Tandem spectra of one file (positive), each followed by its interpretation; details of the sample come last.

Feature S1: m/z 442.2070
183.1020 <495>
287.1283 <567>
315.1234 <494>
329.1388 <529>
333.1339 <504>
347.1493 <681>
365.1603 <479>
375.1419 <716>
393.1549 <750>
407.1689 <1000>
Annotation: Composition C21H32NO9+; not identified further. Estimated probability 1.00. Eluted at 7.2 min.
Assigned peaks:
- 393.1549 C20H25O8+
- 365.1603 C19H25O7+
- 347.1493 C19H23O6+
- 333.1339 C18H21O6+
- 329.1388 C19H21O5+
- 315.1234 C18H19O5+
- 183.1020 C10H15O3+

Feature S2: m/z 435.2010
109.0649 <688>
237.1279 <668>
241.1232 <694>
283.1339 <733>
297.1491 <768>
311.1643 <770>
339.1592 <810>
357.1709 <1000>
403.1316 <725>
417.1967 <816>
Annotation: Tentative composition C23H31O8+. Estimated probability 0.79. Eluted at 7.2 min.
Assigned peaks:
- 357.1709 C21H25O5+
- 339.1592 C21H23O4+
- 311.1643 C20H23O3+
- 297.1491 C19H21O3+
- 283.1339 C18H19O3+
- 241.1232 C16H17O2+
- 237.1279 C17H17O+
- 109.0649 C7H9O+

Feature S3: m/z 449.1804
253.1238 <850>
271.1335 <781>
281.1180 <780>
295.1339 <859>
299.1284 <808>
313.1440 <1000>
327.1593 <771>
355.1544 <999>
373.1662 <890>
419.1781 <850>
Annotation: Reads as metal adduct ion. Estimated probability 0.60. Eluted at 7.2 min.

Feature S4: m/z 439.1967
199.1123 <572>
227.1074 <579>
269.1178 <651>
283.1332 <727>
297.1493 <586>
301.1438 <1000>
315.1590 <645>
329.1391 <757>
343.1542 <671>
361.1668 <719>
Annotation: Tentative composition C22H31O9+. Estimated probability 0.90. Eluted at 7.3 min.
Assigned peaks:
- 343.1542 C20H23O5+
- 329.1391 C19H21O5+
- 315.1590 C19H23O4+
- 301.1438 C18H21O4+
- 297.1493 C19H21O3+
- 227.1074 C15H15O2+
- 199.1123 C14H15O+

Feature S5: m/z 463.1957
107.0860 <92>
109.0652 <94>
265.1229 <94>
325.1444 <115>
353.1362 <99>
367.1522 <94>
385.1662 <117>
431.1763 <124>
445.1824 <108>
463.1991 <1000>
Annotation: Tentative composition C24H31O9+. A better scan would help confirm this. Estimated probability 0.79. Eluted at 7.3 min.
Assigned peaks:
- 463.1991 precursor
- 385.1662 C22H25O6+
- 325.1444 C20H21O4+
- 265.1229 C18H17O2+
- 109.0652 C7H9O+
- 107.0860 C8H11+

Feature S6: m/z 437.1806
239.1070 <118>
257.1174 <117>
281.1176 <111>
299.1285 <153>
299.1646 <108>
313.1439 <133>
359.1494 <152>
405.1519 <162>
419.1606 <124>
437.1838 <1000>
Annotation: Likely formula C22H28O9 ([M+H]+, ion C22H29O9+). Estimated probability 0.92. Eluted at 7.3 min.
Assigned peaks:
- 437.1838 precursor
- 359.1494 C20H23O6+
- 313.1439 C19H21O4+
- 299.1646 C19H23O3+
- 299.1285 C18H19O4+
- 257.1174 C16H17O3+
- 239.1070 C16H15O2+

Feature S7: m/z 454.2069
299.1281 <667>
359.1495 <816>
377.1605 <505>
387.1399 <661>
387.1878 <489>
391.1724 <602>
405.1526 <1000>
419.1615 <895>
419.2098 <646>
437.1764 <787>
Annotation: Likely formula C22H28O9 ([M+NH4]+, ion C22H32NO9+). Eluted at 7.3 min.

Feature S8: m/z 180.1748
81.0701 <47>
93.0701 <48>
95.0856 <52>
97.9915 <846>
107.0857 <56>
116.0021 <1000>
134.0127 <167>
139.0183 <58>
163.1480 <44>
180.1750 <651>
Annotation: Composition C12H22N+; not identified further. A better scan would help confirm this. Much of the strong signal is not assigned to this ion. Eluted at 7.5 min.

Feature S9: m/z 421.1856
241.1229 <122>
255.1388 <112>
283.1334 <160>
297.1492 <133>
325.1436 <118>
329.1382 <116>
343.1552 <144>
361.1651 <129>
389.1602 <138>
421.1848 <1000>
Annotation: Likely formula C22H28O8 ([M+H]+, ion C22H29O8+). Estimated probability 0.88. Eluted at 7.7 min.
Assigned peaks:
- 421.1848 precursor
- 389.1602 C21H25O7+
- 361.1651 C20H25O6+
- 343.1552 C20H23O5+
- 329.1382 C19H21O5+
- 325.1436 C20H21O4+
- 297.1492 C19H21O3+
- 283.1334 C18H19O3+
- 255.1388 C17H19O2+
- 241.1229 C16H17O2+

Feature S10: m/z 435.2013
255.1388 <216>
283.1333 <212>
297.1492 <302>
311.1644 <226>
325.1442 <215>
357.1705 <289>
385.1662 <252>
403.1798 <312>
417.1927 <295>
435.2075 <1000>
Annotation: Likely formula C23H30O8 ([M+H]+, ion C23H31O8+). Estimated probability 0.72. Eluted at 7.8 min.
Assigned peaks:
- 417.1927 C23H29O7+
- 385.1662 C22H25O6+
- 357.1705 C21H25O5+
- 325.1442 C20H21O4+
- 311.1644 C20H23O3+
- 297.1492 C19H21O3+
- 283.1333 C18H19O3+
- 255.1388 C17H19O2+

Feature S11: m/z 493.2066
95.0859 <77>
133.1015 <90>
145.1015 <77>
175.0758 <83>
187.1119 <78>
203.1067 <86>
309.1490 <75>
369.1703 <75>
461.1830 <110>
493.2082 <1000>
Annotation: Tentative composition C25H33O10+. Estimated probability 0.57. Eluted at 7.8 min.
Assigned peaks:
- 493.2082 precursor
- 369.1703 C22H25O5+
- 309.1490 C20H21O3+
- 203.1067 C13H15O2+
- 187.1119 C13H15O+
- 175.0758 C11H11O2+
- 145.1015 C11H13+
- 133.1015 C10H13+
- 95.0859 C7H11+

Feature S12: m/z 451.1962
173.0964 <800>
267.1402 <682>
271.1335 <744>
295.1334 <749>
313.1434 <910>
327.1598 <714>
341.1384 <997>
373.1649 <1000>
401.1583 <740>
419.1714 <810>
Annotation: Tentative composition C23H31O9+. Estimated probability 0.81. Eluted at 7.8 min.
Assigned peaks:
- 419.1714 C22H27O8+
- 373.1649 C21H25O6+
- 341.1384 C20H21O5+
- 327.1598 C20H23O4+
- 313.1434 C19H21O4+
- 271.1335 C17H19O3+
- 173.0964 C12H13O+

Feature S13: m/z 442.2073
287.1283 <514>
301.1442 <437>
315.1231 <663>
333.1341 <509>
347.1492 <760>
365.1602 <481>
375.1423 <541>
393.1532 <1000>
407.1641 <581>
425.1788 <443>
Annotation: Likely formula C21H28O9 ([M+NH4]+, ion C21H32NO9+). Estimated probability 0.96. Eluted at 7.8 min.
Assigned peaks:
- 365.1602 C19H25O7+
- 347.1492 C19H23O6+
- 333.1341 C18H21O6+
- 315.1231 C18H19O5+
- 301.1442 C18H21O4+

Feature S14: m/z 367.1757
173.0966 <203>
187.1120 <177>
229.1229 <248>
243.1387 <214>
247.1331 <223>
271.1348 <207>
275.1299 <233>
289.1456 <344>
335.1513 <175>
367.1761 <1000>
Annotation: Composition C19H27O7+; not identified further. Estimated probability 1.00. Eluted at 7.9 min.
Assigned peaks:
- 367.1761 precursor
- 247.1331 C15H19O3+
- 243.1387 C16H19O2+
- 229.1229 C15H17O2+
- 187.1120 C13H15O+
- 173.0966 C12H13O+

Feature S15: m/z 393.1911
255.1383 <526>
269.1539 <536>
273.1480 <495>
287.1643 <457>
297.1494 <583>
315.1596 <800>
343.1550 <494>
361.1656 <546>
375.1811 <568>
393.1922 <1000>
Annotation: Likely formula C21H28O7 ([M+H]+, ion C21H29O7+). Estimated probability 0.89. Eluted at 7.9 min.
Assigned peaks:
- 393.1922 precursor
- 375.1811 C21H27O6+
- 361.1656 C20H25O6+
- 343.1550 C20H23O5+
- 315.1596 C19H23O4+
- 297.1494 C19H21O3+
- 287.1643 C18H23O3+
- 273.1480 C17H21O3+
- 269.1539 C18H21O2+
- 255.1383 C17H19O2+

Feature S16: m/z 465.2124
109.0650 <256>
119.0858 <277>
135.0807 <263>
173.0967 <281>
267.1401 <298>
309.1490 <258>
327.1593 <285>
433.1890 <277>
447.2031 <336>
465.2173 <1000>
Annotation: Tentative composition C24H33O9+. Estimated probability 0.81. Eluted at 8.0 min.
Assigned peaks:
- 465.2173 precursor
- 447.2031 C24H31O8+
- 327.1593 C20H23O4+
- 173.0967 C12H13O+
- 135.0807 C9H11O+
- 119.0858 C9H11+
- 109.0650 C7H9O+

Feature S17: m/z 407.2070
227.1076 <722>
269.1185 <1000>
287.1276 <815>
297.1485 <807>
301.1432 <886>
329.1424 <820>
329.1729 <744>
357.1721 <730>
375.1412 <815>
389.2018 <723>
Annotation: Likely formula C22H30O7 ([M+H]+, ion C22H31O7+). Estimated probability 0.94. Eluted at 8.1 min.
Assigned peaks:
- 301.1432 C18H21O4+
- 297.1485 C19H21O3+
- 287.1276 C17H19O4+
- 227.1076 C15H15O2+

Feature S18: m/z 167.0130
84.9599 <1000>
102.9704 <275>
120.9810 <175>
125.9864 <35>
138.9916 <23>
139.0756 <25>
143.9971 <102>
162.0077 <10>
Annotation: Reads as inorganic or metal-containing ion. Estimated probability 0.80. Eluted at 8.2 min.

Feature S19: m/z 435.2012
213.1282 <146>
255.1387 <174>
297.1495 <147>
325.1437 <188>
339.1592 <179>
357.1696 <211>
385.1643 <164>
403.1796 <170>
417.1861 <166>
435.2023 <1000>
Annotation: Likely formula C23H30O8 ([M+H]+, ion C23H31O8+). Estimated probability 0.87. Eluted at 8.3 min.
Assigned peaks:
- 435.2023 precursor
- 385.1643 C22H25O6+
- 357.1696 C21H25O5+
- 339.1592 C21H23O4+
- 325.1437 C20H21O4+
- 297.1495 C19H21O3+
- 255.1387 C17H19O2+
- 213.1282 C15H17O+

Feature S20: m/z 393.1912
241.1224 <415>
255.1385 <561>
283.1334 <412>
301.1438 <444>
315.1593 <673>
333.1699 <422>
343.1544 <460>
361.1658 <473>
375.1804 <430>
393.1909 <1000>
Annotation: Likely formula C21H28O7 ([M+H]+, ion C21H29O7+). Estimated probability 0.87. Eluted at 8.3 min.
Assigned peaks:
- 393.1909 precursor
- 375.1804 C21H27O6+
- 361.1658 C20H25O6+
- 343.1544 C20H23O5+
- 333.1699 C19H25O5+
- 315.1593 C19H23O4+
- 301.1438 C18H21O4+
- 283.1334 C18H19O3+
- 255.1385 C17H19O2+
- 241.1224 C16H17O2+

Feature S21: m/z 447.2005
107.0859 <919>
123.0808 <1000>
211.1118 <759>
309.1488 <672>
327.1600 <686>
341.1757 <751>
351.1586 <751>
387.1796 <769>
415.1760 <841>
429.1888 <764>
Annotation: Tentative composition C24H31O8+. A better scan would help confirm this. Estimated probability 0.88. Eluted at 8.4 min.
Assigned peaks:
- 415.1760 C23H27O7+
- 387.1796 C22H27O6+
- 351.1586 C22H23O4+
- 341.1757 C21H25O4+
- 327.1600 C20H23O4+
- 309.1488 C20H21O3+
- 211.1118 C15H15O+
- 123.0808 C8H11O+
- 107.0859 C8H11+

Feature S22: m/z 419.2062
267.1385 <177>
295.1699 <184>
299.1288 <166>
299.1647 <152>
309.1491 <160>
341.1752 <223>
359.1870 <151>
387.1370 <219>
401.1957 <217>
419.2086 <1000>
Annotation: Tentative composition C23H31O7+. Estimated probability 0.90. Eluted at 8.4 min.
Assigned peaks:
- 419.2086 precursor
- 401.1957 C23H29O6+
- 359.1870 C21H27O5+
- 341.1752 C21H25O4+
- 309.1491 C20H21O3+
- 299.1647 C19H23O3+
- 299.1288 C18H19O4+
- 295.1699 C20H23O2+
- 267.1385 C18H19O2+

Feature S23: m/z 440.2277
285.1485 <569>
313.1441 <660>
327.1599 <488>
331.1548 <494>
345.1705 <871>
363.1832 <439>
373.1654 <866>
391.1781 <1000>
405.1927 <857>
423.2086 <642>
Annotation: Likely formula C22H30O8 ([M+NH4]+, ion C22H34NO8+). Estimated probability 0.94. Eluted at 8.4 min.
Assigned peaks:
- 405.1927 C22H29O7+
- 373.1654 C21H25O6+
- 345.1705 C20H25O5+
- 331.1548 C19H23O5+
- 327.1599 C20H23O4+
- 313.1441 C19H21O4+

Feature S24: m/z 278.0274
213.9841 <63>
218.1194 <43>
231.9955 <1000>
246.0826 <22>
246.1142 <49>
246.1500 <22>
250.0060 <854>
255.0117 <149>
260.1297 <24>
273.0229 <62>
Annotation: Reads as metal adduct ion. Estimated probability 0.59. Eluted at 8.5 min.

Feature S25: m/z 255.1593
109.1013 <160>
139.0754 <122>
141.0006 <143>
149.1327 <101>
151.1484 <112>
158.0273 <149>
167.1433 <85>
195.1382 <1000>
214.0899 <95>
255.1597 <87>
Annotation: Likely formula C14H22O4 ([M+H]+, ion C14H23O4+). Estimated probability 0.88. Eluted at 8.5 min.
Assigned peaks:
- 255.1597 precursor
- 195.1382 C12H19O2+
- 167.1433 C11H19O+
- 151.1484 C11H19+
- 149.1327 C11H17+
- 139.0754 C8H11O2+
- 109.1013 C8H13+

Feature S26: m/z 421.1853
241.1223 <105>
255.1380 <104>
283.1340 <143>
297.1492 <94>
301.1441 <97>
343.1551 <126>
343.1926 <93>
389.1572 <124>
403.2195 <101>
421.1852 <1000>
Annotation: Likely formula C22H28O8 ([M+H]+, ion C22H29O8+). Estimated probability 0.87. Eluted at 8.6 min.
Assigned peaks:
- 421.1852 precursor
- 343.1551 C20H23O5+
- 301.1441 C18H21O4+
- 297.1492 C19H21O3+
- 283.1340 C18H19O3+
- 255.1380 C17H19O2+
- 241.1223 C16H17O2+

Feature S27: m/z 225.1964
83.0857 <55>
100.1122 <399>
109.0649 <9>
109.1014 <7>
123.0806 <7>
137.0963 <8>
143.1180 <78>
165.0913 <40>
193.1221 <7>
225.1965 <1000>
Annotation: Likely Dicyclohexylurea, O=C(NC1CCCCC1)NC1CCCCC1 (C13H24N2O, [M+H]+). Estimated probability 0.70. Eluted at 8.6 min.
Structure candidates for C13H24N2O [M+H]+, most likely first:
- Dicyclohexylurea, O=C(NC1CCCCC1)NC1CCCCC1, p=0.70
- not listed, p=0.30
Assigned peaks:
- 225.1965 precursor
- 143.1180 C7H15N2O+ from *NC(=O)NC1CCCCC1
- 100.1122 C6H14N+ from *NC1CCCCC1
- 83.0857 C6H11+ from *C1CCCCC1

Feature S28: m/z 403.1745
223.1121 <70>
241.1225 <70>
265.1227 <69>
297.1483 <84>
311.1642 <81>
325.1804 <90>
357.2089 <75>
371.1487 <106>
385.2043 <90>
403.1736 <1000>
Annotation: Tentative composition C22H27O7+. A better scan would help confirm this. Estimated probability 0.71. Eluted at 8.6 min.
Assigned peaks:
- 403.1736 precursor
- 371.1487 C21H23O6+
- 325.1804 C21H25O3+
- 311.1642 C20H23O3+
- 297.1483 C19H21O3+
- 265.1227 C18H17O2+
- 241.1225 C16H17O2+
- 223.1121 C16H15O+

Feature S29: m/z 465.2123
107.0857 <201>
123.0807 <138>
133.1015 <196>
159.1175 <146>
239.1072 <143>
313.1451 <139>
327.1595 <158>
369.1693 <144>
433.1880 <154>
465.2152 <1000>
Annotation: Tentative composition C24H33O9+. Estimated probability 0.67. Eluted at 8.6 min.
Structure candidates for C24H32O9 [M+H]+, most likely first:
- Renillafoulin A, CC(=O)OC1CCC(C)=CC2OC(=O)C(C)C2(O)C(OC(C)=O)C2C(C)(O)C(=O)C=CC12C, p=0.10
- CC(=O)OC1CCC(C)=CC2OC(=O)C3(C)OC23C(O)C2C3(C)OC3CC(OC(C)=O)C12C, p=0.08
- CC(=O)OCC12C(OC(C)=O)CC(C)C3(CC(c4ccoc4)OC3=O)C1CCCC2(O)CO, p=0.04
- not listed, p=0.78
Assigned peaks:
- 465.2152 precursor
- 369.1693 C22H25O5+
- 327.1595 C20H23O4+
- 239.1072 C16H15O2+
- 159.1175 C12H15+
- 133.1015 C10H13+
- 123.0807 C8H11O+
- 107.0857 C8H11+

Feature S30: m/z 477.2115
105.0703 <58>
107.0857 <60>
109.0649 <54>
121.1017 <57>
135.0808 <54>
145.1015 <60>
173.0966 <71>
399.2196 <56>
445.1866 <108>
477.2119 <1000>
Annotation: Tentative composition C25H33O9+. Estimated probability 0.54. Eluted at 8.7 min.
Assigned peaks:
- 477.2119 precursor
- 445.1866 C24H29O8+
- 173.0966 C12H13O+
- 145.1015 C11H13+
- 135.0808 C9H11O+
- 121.1017 C9H13+
- 109.0649 C7H9O+
- 107.0857 C8H11+
- 105.0703 C8H9+

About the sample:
Source given for the study: environmental samples
Instrument: Q Exactive
Sample: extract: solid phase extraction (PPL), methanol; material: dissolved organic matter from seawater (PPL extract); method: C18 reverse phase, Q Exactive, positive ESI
Dataset: Lab ETNP 2017 and 2018
